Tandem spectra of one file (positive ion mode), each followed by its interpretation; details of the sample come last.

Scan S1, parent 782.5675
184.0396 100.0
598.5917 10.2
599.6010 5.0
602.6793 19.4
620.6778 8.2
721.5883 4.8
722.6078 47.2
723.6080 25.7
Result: Probably PC 36:4, C44H80NO8P, as [M+H]+. RT 54.3 min.
Assigned peaks: 184.0396 C11H6NO2+; 598.5917 C41H76NO+

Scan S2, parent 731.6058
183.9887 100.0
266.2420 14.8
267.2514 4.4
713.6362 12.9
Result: Composition C41H84N2O6P+; not identified further. This scan alone may not settle the call. RT 54.6 min.

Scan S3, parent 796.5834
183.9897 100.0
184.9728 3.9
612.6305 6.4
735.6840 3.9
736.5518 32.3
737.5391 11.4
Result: Ion formula probably C45H83NO8P+. This scan alone may not settle the call. Much of the strong signal is not assigned to this ion. RT 54.6 min.

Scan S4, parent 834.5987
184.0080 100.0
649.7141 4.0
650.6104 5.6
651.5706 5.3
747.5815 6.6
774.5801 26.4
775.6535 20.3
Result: Ion formula probably C48H85NO8P+. RT 54.6 min.

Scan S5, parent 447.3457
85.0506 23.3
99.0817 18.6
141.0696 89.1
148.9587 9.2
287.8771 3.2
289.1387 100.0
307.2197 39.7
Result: Ion formula probably C28H47O4+. Much of the strong signal is not assigned to this ion. RT 54.8 min.

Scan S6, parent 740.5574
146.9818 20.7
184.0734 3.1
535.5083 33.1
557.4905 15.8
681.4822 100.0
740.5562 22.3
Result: A weak lead: PC O-32:1, C40H80NO7P, [M+Na]+. RT 54.8 min.
Assigned peaks: 146.9818 C2H5NaO4P+; 535.5083 C35H67O3+; 681.4822 C37H71NaO7P+; 740.5562 C40H80NNaO7P+ precursor

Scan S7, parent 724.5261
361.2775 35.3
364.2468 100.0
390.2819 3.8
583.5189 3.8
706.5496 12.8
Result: Ion formula probably C41H75NO7P+. This scan alone may not settle the call. RT 54.9 min.
Assigned peaks: 361.2775 C26H35N+•; 364.2468 C21H34NO4+

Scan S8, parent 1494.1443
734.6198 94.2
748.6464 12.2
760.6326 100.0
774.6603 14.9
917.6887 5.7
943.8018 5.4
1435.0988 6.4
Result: Ion formula probably C80H164N2NaO16P2+. Another ion of the same compound would help confirm this. Much of the strong signal is not assigned to this ion. RT 55.0 min.

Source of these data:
Organism or sample type: Homo sapiens
Mass spectrometer: LTQ Orbitrap Velos
Study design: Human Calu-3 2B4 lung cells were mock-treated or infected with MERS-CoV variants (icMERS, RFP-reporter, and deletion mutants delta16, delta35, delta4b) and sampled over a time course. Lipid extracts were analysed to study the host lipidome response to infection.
This injection: time: 0 hours; treatment: mock infection; method: lipidomics, positive mode; material: Calu-3 2B4 cells
Project: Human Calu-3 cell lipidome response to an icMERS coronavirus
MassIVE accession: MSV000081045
